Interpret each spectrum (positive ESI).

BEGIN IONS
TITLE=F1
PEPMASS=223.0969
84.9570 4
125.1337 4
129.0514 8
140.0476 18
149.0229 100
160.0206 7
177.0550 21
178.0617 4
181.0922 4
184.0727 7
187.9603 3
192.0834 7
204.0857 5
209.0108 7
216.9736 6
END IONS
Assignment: Likely Diethyl phthalate, CCOC(=O)c1ccccc1C(=O)OCC (C12H14O4, [M+H]+). This scan alone may not settle the call. Estimated probability 0.88. It comes off at 213 s.
Peaks: 177.0550 = C10H9O3+ (loss of C2H6O); 149.0229 = C8H5O3+ (loss of C4H10O); 140.0476 = C7H8O3+•
Possible structures for C12H14O4 [M+H]+ (probability): Diethyl phthalate, CCOC(=O)c1ccccc1C(=O)OCC, p=0.88; not listed, p=0.12

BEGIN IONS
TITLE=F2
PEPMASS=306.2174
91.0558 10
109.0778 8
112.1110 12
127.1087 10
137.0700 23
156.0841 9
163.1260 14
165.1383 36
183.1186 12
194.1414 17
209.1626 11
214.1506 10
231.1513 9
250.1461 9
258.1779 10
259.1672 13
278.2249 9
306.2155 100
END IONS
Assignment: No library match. Formula: undetermined. By mass alone: 165.1383 C10H17N2+, 112.1110 C7H14N+. It comes off at 193 s.

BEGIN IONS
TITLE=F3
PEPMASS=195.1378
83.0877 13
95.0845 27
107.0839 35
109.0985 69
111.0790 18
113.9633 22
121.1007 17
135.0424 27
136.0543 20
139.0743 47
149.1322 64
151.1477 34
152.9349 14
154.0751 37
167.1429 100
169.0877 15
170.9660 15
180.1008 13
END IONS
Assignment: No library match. Formula: undetermined. Mass differences fit CO to 167.1429, CO2 to 151.1477, CH2O2 to 149.1322, C4H8 to 139.0743. By mass alone: 151.1477 C11H19+, 149.1322 C11H17+, 121.1007 C9H13+. It comes off at 221 s.

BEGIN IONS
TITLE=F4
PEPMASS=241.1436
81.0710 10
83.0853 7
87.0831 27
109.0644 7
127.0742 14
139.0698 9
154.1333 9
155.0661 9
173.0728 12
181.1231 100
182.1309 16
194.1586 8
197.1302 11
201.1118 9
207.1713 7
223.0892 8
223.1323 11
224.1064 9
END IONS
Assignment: Tentative composition C13H21O4+. Estimated probability 0.81. It comes off at 224 s.
Peaks: 223.1323 = C13H19O3+ (loss of H2O); 201.1118 = C10H17O4+ (loss of C3H4); 181.1231 = C11H17O2+ (loss of C2H4O2); 127.0742 = C7H11O2+; 109.0644 = C7H9O+; 83.0853 = C6H11+
Possible structures for C13H20O4 [M+H]+ (probability): methyl 2-hydroxy-4-oxo-6-pentylcyclohex-2-ene-1-carboxylate, CCCCCC1CC(=O)C=C(O)C1C(=O)OC, p=0.17; dimethyl bicyclo[3.2.2]nonane-1,5-dicarboxylate, COC(=O)C12CCCC(C(=O)OC)(CC1)CC2, p=0.03; not listed, p=0.80

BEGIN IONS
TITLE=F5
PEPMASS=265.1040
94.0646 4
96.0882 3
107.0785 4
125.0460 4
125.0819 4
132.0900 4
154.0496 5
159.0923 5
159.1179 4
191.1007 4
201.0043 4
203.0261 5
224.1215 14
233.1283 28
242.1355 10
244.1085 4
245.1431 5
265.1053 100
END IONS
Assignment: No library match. Formula: undetermined. By mass alone: 94.0646 C6H8N+. It comes off at 205 s.

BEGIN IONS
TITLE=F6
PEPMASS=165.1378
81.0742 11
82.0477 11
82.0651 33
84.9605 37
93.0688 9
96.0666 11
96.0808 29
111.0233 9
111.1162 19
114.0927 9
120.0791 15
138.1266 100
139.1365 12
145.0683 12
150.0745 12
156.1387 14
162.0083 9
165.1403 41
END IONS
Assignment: C10H17N2+; most likely C10H16N2 as [M+H]+. No structure assigned. This scan alone may not settle the call. Estimated probability 0.85. It comes off at 196 s.
Peaks: 138.1266 = C9H16N+ (loss of HCN); 111.1162 = C8H15+ (loss of C2H2N2); 96.0808 = C6H10N+ (loss of C4H7N); 93.0688 = C7H9+ (loss of C3H8N2); 82.0651 = C5H8N+ (loss of C5H9N)
Possible structures for C10H16N2 [M+H]+ (probability): 2,5-diisocyano-2,5-dimethylhexane, [C-]#[N+]C(C)(C)CCC(C)(C)[N+]#[C-], p=0.28; 1,8-diisocyanooctane, [C-]#[N+]CCCCCCCC[N+]#[C-], p=0.12; 2,2,5,5-tetramethylhexanedinitrile, CC(C)(C#N)CCC(C)(C)C#N, p=0.09; 2,5-diisocyano-2,4-dimethylhexane, [C-]#[N+]C(C)C(C)CC(C)(C)[N+]#[C-], p=0.04; not listed, p=0.47

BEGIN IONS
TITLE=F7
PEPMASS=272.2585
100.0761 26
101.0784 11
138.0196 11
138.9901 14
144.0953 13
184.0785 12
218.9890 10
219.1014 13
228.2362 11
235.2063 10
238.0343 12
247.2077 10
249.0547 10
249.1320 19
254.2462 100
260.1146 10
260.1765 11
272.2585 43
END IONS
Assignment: The ion is C16H34NO2+. It comes off at 209 s.

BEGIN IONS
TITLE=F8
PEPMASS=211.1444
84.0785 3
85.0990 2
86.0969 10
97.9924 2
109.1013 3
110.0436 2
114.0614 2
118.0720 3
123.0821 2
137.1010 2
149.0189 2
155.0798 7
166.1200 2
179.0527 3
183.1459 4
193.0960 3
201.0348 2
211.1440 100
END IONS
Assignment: C11H19N2O2+; most likely C11H18N2O2 as [M+H]+. No structure assigned. It comes off at 214 s.

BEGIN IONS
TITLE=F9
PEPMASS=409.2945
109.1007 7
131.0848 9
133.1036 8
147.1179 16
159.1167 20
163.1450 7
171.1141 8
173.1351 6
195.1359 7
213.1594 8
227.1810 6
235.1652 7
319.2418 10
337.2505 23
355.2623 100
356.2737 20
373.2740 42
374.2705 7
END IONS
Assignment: [M+H]+ of C24H40O5; probably Muricholic acid, CC(CCC(=O)O)C1CCC2C3C(O)C(O)C4CC(O)CCC4(C)C3CCC12C or a near isomer. Class: Steroids and steroid derivatives. Estimated probability 0.86. It comes off at 206 s.
Peaks: 373.2740 = C24H37O3+ (loss of 2 H2O); 355.2623 = C24H35O2+ (loss of 3 H2O); 337.2505 = C24H33O+ (loss of H8O4); 319.2418 = C24H31+ (loss of H10O5); 195.1359 = C12H19O2+; 159.1167 = C12H15+; 131.0848 = C10H11+; 109.1007 = C8H13+
Possible structures for C24H40O5 [M+H]+ (probability): Muricholic acid, CC(CCC(=O)O)C1CCC2C3C(O)C(O)C4CC(O)CCC4(C)C3CCC12C, p=0.44; 3alpha,11beta,12beta-Trihydroxy-5beta-cholan-24-oic Acid, CC(CCC(=O)O)C1CCC2C3CCC4CC(O)CCC4(C)C3C(O)C(O)C12C, p=0.06; 3a,4b,7a-trihydroxy-5b-cholanoic acid, CC(CCC(=O)O)C1CCC2C3C(O)CC4C(O)C(O)CCC4(C)C3CCC12C, p=0.06; 3beta,5alpha,6beta-Trihydroxycholan-24-oic Acid, CC(CCC(=O)O)C1CCC2C3CC(O)C4(O)CC(O)CCC4(C)C3CCC12C, p=0.05; 3alpha,12alpha,15alpha-Trihydroxy-5beta-cholan-24-oic Acid, CC(CCC(=O)O)C1CC(O)C2C3CCC4CC(O)CCC4(C)C3CC(O)C12C, p=0.04; not listed, p=0.35

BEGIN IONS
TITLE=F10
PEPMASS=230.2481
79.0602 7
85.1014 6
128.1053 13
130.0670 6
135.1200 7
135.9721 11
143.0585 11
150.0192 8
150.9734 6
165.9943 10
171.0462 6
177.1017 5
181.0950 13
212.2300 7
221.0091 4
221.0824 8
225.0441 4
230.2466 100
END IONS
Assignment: Tentative composition C14H32NO+. It comes off at 205 s.

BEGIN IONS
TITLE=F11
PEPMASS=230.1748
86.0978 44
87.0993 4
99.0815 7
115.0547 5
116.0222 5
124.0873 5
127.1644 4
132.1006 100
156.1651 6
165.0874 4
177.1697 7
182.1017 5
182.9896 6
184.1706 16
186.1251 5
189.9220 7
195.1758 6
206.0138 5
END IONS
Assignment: C12H24NO3+; most likely C12H23NO3 as [M+H]+. No structure assigned. Class: Carboxylic acids and derivatives. This scan alone may not settle the call. Estimated probability 0.92. It comes off at 192 s.
Peaks: 132.1006 = C6H14NO2+ (loss of C6H10O); 115.0547 = C9H7+

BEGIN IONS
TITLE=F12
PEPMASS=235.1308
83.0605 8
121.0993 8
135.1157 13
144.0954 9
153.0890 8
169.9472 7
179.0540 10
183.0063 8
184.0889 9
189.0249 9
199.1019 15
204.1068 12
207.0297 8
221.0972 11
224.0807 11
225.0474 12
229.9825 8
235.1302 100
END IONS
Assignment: The ion is C12H20NaO3+. This ion alone may not settle the call. It comes off at 221 s.

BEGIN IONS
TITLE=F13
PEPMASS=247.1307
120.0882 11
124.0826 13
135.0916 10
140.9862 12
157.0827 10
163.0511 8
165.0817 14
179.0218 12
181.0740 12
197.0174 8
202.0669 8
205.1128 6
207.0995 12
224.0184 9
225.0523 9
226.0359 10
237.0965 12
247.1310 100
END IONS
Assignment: Tentative composition C13H20NaO3+. This ion alone may not settle the call. It comes off at 206 s.

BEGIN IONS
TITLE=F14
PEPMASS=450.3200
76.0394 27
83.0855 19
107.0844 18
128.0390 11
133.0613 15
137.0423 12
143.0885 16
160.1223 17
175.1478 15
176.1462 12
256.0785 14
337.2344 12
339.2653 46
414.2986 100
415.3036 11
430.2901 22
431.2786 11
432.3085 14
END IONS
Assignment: [M+H]+ of C26H43NO5; probably glycodeoxycholic acid, CC(CCC(=O)NCC(=O)O)C1CCC2C3CCC4CC(O)CCC4(C)C3CC(O)C12C or a near isomer. Class: Steroids and steroid derivatives. Estimated probability 0.78. It comes off at 196 s.
Peaks: 432.3085 = C26H42NO4+ (loss of H2O); 414.2986 = C26H40NO3+ (loss of 2 H2O); 339.2653 = C24H35O+; 337.2344 = C20H33O4+; 175.1478 = C13H19+; 107.0844 = C8H11+; 83.0855 = C6H11+; 76.0394 = C2H6NO2+
Possible structures for C26H43NO5 [M+H]+ (probability): glycodeoxycholic acid, CC(CCC(=O)NCC(=O)O)C1CCC2C3CCC4CC(O)CCC4(C)C3CC(O)C12C, p=0.25; not listed, p=0.75

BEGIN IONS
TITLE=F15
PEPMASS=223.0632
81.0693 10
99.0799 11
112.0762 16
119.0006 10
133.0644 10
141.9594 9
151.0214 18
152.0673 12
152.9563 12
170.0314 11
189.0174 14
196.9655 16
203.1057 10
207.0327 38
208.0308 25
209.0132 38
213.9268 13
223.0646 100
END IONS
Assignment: Reads as siloxane background ion. This scan alone may not settle the call. Estimated probability 0.93. It comes off at 201 s.

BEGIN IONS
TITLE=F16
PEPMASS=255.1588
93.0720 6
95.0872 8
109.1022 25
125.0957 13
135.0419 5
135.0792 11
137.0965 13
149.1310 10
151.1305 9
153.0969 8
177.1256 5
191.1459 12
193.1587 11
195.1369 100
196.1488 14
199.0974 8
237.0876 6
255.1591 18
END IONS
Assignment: C14H23O4+; most likely C14H22O4 as [M+H]+. No structure assigned. Estimated probability 0.73. It comes off at 203 s.
Peaks: 255.1591 = C14H23O4+ (precursor); 199.0974 = C10H15O4+ (loss of C4H8); 195.1369 = C12H19O2+ (loss of C2H4O2); 193.1587 = C13H21O+ (loss of CH2O3); 177.1256 = C12H17O+ (loss of C2H6O3); 149.1310 = C11H17+; 137.0965 = C9H13O+; 135.0792 = C9H11O+; 125.0957 = C8H13O+

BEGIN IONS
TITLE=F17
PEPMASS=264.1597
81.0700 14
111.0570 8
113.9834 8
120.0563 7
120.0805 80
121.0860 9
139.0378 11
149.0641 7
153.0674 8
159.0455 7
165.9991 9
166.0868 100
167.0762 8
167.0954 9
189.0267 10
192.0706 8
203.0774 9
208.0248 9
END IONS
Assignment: [M+H]+ of C15H21NO3; probably Phe-C6:0, CCCCCC(=O)NC(Cc1ccccc1)C(=O)O or a near isomer. Class: Carboxylic acids and derivatives. Estimated probability 0.75. It comes off at 195 s.
Peaks: 166.0868 = C9H12NO2+ (loss of C6H10O); 139.0378 = C7H7O3+; 120.0805 = C8H10N+; 81.0700 = C6H9+
Possible structures for C15H21NO3 [M+H]+ (probability): Phe-C6:0, CCCCCC(=O)NC(Cc1ccccc1)C(=O)O, p=0.43; 2-(4-methylpentanoylamino)-3-phenylpropanoic acid, CC(C)CCC(=O)NC(Cc1ccccc1)C(=O)O, p=0.30; not listed, p=0.27

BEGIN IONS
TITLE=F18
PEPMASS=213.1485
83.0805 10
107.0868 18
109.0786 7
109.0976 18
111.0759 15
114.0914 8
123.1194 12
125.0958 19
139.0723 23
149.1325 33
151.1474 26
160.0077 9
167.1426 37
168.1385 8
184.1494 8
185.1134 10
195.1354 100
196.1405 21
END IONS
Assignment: The ion is C12H21O3+. This scan alone may not settle the call. It comes off at 221 s.

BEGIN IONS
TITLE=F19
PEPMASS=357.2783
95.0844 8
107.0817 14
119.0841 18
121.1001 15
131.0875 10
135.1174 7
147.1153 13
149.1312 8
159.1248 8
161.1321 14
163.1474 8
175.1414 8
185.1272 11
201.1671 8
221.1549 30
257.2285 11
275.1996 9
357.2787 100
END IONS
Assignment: The ion is C24H37O2+. It comes off at 219 s.

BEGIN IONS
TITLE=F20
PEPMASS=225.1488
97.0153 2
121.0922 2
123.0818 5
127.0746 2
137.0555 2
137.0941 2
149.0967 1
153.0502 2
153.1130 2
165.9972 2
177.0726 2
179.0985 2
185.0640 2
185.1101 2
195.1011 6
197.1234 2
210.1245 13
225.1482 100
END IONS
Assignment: Tentative composition C13H21O3+. It comes off at 205 s.

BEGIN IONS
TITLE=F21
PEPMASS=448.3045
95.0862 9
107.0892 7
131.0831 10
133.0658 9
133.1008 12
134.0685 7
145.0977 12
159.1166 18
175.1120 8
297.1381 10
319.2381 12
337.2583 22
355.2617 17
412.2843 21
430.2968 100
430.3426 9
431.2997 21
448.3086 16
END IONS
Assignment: C26H42NO5+; most likely C26H41NO5 as [M+H]+. No structure assigned. Class: Steroids and steroid derivatives. Estimated probability 0.72. It comes off at 197 s.
Peaks: 448.3086 = C26H42NO5+ (precursor); 430.2968 = C26H40NO4+ (loss of H2O); 412.2843 = C26H38NO3+ (loss of 2 H2O); 355.2617 = C24H35O2+ (loss of C2H7NO3); 337.2583 = C20H35NO3+•; 175.1120 = C12H15O+; 159.1166 = C12H15+; 133.1008 = C10H13+; 95.0862 = C7H11+

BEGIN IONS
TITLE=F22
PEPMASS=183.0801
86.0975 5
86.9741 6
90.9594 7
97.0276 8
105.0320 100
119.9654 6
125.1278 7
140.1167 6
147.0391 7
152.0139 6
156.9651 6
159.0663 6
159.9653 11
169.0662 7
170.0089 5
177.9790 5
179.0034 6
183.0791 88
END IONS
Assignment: Tentative composition C13H11O+. Estimated probability 0.63. It comes off at 229 s.
Peaks: 183.0791 = C13H11O+ (precursor); 105.0320 = C7H5O+ (loss of C6H6)
Possible structures for C13H10O [M+H]+ (probability): Benzophenone, O=C(c1ccccc1)c1ccccc1, p=0.43; 2-(3-phenylpropa-1,2-dienyl)furan, C(=Cc1ccccc1)=Cc1ccco1, p=0.04; Atractylodin, CC=CC#CC#CC=Cc1ccco1, p=0.04; not listed, p=0.49

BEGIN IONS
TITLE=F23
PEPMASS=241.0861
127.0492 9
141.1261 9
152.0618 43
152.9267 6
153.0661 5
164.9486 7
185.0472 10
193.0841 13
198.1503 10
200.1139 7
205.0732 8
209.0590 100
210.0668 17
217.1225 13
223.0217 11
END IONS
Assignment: Likely Methyl 2-benzoylbenzoate, COC(=O)c1ccccc1C(=O)c1ccccc1 (C15H12O3, [M+H]+). Class: Benzene and substituted derivatives. This scan alone may not settle the call. Estimated probability 0.73. It comes off at 218 s.
Peaks: 210.0668 = C14H10O2+•; 209.0590 = C14H9O2+ (loss of CH4O); 152.0618 = C12H8+•
Possible structures for C15H12O3 [M+H]+ (probability): Methyl 2-benzoylbenzoate, COC(=O)c1ccccc1C(=O)c1ccccc1, p=0.73; not listed, p=0.27

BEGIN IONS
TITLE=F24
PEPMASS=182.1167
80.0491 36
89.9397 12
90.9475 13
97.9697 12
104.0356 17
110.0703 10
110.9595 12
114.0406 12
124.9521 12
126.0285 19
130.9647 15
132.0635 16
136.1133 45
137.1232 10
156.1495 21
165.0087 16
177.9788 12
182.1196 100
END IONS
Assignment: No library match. Formula: undetermined. By mass alone: 80.0491 C5H6N+. It comes off at 198 s.

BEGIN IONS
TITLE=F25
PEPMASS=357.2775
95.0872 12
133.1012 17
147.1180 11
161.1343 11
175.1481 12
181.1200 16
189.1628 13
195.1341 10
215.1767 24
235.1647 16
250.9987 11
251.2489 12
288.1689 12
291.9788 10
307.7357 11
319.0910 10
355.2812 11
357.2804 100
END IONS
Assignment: Tentative composition C24H37O2+. It comes off at 248 s.

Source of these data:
Study organism: Homo sapiens
Instrument: maXis
Preparation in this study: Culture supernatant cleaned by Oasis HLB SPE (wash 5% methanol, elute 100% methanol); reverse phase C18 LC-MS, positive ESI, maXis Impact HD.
Run details: setting: anaerobic; method: C18 reverse phase, positive ESI, maXis Impact HD; extract: SPE, 100% methanol elution; strain: Propionibacterium acnes HL005PA2; material: culture supernatant; medium: reinforced clostridial medium
Title: HMP cultures full set
Tags: bacteria, cultures, gut
